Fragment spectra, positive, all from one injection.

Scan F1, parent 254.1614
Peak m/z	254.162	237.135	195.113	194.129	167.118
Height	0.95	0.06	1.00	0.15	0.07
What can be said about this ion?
Tentatively Verpacamide A, NC(N)=NCCCC1NC(=O)C2CCCN2C1=O or a related isomer (C11H19N5O2, [M+H]+). Class: Carboxylic acids and derivatives. Confidence 0.60. It comes off at 0.4 min.
Fragment ions: 167.118: C9H15N2O+ (loss of C2H5N3O); 194.129: C10H16N3O+ (loss of CH4N2O); 195.113: C10H15N2O2+ (loss of CH5N3); 237.135: C11H17N4O2+ (loss of NH3); 254.162: precursor
Structure candidates for C11H19N5O2 [M+H]+, most likely first: Verpacamide A, NC(N)=NCCCC1NC(=O)C2CCCN2C1=O 0.60; none of these 0.40

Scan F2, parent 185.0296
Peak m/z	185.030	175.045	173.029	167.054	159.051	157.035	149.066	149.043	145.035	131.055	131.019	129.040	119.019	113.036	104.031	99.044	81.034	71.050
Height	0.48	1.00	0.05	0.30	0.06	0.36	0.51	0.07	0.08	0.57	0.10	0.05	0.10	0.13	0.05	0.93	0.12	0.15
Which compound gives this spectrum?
Neutral losses: CO to 157.035. It comes off at 0.4 min.

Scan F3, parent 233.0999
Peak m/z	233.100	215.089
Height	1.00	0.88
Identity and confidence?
Best ion formula, uncertain: C8H18NaO6+. This scan alone may not settle the call. Confidence 0.82. It comes off at 0.5 min.
Fragment ions: 215.089: C8H16NaO5+ (loss of H2O); 233.100: precursor

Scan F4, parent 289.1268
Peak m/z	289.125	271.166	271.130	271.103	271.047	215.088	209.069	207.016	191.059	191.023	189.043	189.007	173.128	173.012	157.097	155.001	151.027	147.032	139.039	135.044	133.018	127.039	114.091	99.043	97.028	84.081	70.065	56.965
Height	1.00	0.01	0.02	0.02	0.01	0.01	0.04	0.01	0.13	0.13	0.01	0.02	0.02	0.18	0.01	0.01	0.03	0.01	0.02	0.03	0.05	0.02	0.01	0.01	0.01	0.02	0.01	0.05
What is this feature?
By mass alone: 173.128 C8H17N2O2+, 139.039 C7H7O3+, 84.081 C5H10N+, 70.065 C4H8N+. It comes off at 0.5 min.

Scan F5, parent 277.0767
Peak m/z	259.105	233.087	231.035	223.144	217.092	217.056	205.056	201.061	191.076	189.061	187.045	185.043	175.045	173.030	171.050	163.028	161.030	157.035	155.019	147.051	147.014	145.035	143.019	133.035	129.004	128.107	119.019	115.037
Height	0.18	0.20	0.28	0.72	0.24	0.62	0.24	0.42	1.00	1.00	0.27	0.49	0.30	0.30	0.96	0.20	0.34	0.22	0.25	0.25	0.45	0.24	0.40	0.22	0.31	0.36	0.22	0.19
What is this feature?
Neutral losses: C2H6O to 231.035, C2H4O2 to 217.056, C3H2O3 to 191.076, C5H8O4 to 145.035. It comes off at 0.4 min.

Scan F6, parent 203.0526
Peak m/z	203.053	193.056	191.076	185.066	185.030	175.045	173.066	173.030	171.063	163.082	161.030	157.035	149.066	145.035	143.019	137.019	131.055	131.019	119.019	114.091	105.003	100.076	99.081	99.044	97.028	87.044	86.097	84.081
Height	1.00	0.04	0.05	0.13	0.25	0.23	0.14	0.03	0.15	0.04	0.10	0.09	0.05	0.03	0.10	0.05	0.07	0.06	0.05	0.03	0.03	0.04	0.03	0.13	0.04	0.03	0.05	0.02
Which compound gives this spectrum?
By mass alone: 87.044 C4H7O2+. It comes off at 0.4 min.

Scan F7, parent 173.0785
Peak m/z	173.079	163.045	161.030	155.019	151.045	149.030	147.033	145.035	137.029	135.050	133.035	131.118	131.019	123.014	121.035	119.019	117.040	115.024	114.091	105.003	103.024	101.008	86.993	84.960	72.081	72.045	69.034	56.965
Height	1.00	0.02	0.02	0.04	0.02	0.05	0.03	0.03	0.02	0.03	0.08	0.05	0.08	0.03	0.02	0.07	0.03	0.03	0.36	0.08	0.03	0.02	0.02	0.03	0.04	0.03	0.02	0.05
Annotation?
Best ion formula, uncertain: C6H14NaO4+. This scan alone may not settle the call. It comes off at 0.4 min.

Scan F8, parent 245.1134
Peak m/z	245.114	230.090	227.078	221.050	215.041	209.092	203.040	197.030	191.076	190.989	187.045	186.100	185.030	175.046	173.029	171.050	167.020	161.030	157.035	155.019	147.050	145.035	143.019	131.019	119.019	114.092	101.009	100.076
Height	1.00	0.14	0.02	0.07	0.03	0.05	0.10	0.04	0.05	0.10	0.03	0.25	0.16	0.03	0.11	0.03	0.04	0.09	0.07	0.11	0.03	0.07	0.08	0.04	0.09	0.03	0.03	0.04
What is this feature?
Best ion formula, uncertain: C10H17N2O5+. It comes off at 0.3 min.

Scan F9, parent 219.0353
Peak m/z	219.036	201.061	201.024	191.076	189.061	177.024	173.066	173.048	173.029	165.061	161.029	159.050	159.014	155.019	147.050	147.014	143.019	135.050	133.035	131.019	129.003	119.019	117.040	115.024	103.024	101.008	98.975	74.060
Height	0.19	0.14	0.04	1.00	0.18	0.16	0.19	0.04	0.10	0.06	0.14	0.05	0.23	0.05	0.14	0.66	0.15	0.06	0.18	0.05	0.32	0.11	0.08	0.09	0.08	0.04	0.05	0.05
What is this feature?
Neutral losses: C2H2O to 177.024, C2H4O2 to 159.014, C3H2O3 to 133.035. It comes off at 0.3 min.

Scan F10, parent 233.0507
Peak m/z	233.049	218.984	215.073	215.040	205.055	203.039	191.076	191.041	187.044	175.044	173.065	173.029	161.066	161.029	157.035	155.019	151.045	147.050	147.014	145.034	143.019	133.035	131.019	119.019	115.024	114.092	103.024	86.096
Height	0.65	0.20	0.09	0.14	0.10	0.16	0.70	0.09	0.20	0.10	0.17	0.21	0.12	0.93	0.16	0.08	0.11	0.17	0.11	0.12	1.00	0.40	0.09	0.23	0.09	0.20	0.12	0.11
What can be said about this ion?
Neutral losses: H2O to 215.040, C2H4O2 to 173.029, C3H2O3 to 147.050. It comes off at 0.3 min.

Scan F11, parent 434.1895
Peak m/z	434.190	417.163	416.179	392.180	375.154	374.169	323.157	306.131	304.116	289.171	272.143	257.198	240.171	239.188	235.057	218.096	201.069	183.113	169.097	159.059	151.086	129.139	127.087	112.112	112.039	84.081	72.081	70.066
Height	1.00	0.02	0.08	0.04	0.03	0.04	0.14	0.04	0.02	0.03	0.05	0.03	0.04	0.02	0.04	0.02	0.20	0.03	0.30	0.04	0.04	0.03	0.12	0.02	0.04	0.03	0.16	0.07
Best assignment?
C17H32N5O4S2+; most likely C17H31N5O4S2 as [M+H]+. No structure assigned. Confidence 0.86. It comes off at 0.4 min.
Fragment ions: 70.066: C4H8N+; 72.081: C4H10N+; 84.081: C5H10N+; 112.039: C5H6NO2+; 112.112: C7H14N+; 127.087: C6H11N2O+; 129.139: C7H17N2+; 151.086: C8H11N2O+; 159.059: C6H11N2OS+; 169.097: C8H13N2O2+; 183.113: C9H15N2O2+; 240.171: C12H22N3O2+ (loss of C5H10N2O2S2); 257.198: C12H25N4O2+ (loss of C5H7NO2S2); 272.143: C12H22N3O2S+ (loss of C5H10N2O2S); 304.116: C12H22N3O2S2+ (loss of C5H10N2O2); 306.131: C12H24N3O2S2+ (loss of C5H8N2O2); 323.157: C12H27N4O2S2+ (loss of C5H5NO2); 374.169: C15H28N5O2S2+ (loss of C2H4O2); 416.179: C17H30N5O3S2+ (loss of H2O); 417.163: C17H29N4O4S2+ (loss of NH3); 434.190: precursor

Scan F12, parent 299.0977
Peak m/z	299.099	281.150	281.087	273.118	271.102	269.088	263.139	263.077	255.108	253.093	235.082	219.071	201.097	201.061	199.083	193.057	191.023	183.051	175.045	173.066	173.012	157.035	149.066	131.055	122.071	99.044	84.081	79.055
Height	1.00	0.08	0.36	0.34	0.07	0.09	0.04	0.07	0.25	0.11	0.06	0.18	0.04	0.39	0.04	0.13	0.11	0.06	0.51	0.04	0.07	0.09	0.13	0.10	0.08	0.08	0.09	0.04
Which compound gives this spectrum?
Neutral losses: H2O to 281.087, CH2O to 269.088, CO2 to 255.108, CH2O2 to 253.093. By mass alone: 122.071 C6H8N3+, 99.044 C5H7O2+, 84.081 C5H10N+, 79.055 C6H7+. Commonly read as 84.081 (lysine or pipecolate immonium), though other structures fit. It comes off at 0.4 min.

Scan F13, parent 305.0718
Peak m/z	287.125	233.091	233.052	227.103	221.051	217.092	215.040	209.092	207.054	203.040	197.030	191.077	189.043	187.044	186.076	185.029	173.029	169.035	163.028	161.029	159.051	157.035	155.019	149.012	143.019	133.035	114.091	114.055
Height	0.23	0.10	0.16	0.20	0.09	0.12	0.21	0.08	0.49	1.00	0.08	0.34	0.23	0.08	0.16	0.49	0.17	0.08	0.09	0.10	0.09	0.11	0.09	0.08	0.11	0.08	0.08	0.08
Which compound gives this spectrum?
Neutral losses: C5H8O4 to 173.029, C6H10O5 to 143.019. It comes off at 0.4 min.

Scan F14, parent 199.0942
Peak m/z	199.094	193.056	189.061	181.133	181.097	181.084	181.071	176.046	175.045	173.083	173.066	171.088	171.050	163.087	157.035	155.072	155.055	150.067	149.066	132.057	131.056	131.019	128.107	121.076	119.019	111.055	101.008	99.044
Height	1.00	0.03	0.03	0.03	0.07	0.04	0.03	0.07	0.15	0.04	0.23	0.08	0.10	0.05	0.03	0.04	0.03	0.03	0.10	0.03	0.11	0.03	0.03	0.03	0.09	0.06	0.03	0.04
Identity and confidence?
Best ion formula, uncertain: C8H16NaO4+. Another ion of the same compound would help confirm this. It comes off at 0.4 min.

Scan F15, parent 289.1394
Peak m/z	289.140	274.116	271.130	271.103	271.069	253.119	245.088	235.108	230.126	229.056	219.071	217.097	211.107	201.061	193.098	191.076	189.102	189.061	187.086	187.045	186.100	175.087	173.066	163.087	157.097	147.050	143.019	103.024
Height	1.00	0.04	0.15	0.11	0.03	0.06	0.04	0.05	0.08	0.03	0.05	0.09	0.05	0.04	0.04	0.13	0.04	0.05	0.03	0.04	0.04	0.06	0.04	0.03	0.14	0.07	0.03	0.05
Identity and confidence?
Best ion formula, uncertain: C12H21N2O6+. It comes off at 0.4 min.

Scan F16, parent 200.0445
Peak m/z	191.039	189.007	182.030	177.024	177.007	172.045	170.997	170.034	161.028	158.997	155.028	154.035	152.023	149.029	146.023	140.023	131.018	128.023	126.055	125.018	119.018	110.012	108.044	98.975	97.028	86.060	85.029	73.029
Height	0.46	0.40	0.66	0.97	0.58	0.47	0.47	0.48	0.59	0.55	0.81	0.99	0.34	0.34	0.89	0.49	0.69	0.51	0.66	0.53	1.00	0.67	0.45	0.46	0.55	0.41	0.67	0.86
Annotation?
Neutral losses: CH2O to 170.034, C2H4O2 to 140.023. By mass alone: 126.055 C6H8NO2+, 108.044 C6H6NO+, 97.028 C5H5O2+. It comes off at 0.4 min.

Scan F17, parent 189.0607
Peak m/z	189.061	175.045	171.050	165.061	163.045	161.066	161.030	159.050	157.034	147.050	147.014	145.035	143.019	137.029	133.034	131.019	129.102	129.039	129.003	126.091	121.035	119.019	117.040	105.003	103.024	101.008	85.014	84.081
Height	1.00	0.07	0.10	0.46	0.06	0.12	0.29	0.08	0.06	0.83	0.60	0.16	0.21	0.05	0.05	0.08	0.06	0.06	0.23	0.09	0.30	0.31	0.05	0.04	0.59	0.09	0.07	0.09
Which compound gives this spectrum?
Neutral losses: C2H4 to 161.030, C2H2O to 147.050, C3H6 to 147.014, C2H6O to 143.019. It comes off at 0.3 min.

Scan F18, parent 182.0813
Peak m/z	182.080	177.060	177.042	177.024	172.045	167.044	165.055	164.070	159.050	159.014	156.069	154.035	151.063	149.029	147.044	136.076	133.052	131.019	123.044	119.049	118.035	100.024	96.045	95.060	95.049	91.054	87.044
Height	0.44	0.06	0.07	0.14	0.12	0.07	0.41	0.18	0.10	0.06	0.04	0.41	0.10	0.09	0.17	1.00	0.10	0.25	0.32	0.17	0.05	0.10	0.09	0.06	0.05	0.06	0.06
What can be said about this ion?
[M+H]+ of C9H11NO3, probably Tyrosine, NC(Cc1ccc(O)cc1)C(=O)O. Class: Carboxylic acids and derivatives. Confidence 0.79. It comes off at 0.4 min.
Fragment ions: 87.044: C4H7O2+ (loss of C5H5NO); 91.054: C7H7+ benzyl/tropylium; 95.049: C6H7O+ (loss of C3H5NO2); 96.045: C5H6NO+ (loss of C4H6O2); 119.049: C8H7O+ (loss of CH5NO2); 123.044: C7H7O2+ (loss of C2H5NO); 133.052: C8H7NO+•; 136.076: C8H10NO+ tyrosine immonium; 147.044: C9H7O2+ (loss of H2O + NH3); 164.070: C9H10NO2+ (loss of H2O); 165.055: C9H9O3+ (loss of NH3); 182.080: precursor
Structure candidates for C9H11NO3 [M+H]+, most likely first: Tyrosine, NC(Cc1ccc(O)cc1)C(=O)O 0.79; none of these 0.21

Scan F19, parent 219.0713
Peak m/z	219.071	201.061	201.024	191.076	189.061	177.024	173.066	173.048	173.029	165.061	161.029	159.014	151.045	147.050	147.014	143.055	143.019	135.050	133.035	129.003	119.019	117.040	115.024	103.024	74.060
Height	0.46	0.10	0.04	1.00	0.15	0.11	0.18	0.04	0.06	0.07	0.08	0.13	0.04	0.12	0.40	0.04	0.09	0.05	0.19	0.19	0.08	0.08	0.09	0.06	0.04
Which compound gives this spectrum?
Neutral losses: CO to 191.076, CH2O to 189.061, C3H6 to 177.024, CH2O2 to 173.066. It comes off at 0.4 min.

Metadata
Species: Homo sapiens
Instrument: Q Exactive
This injection: time: day 8; extract: ethanol-water (9:1); method: C18 reverse phase, positive ESI, Q Exactive; treatment: bacteriophage therapy with antibiotics; clinical group: Staphylococcus aureus device infection; material: feces swab
Study: Bacteriophage
Repository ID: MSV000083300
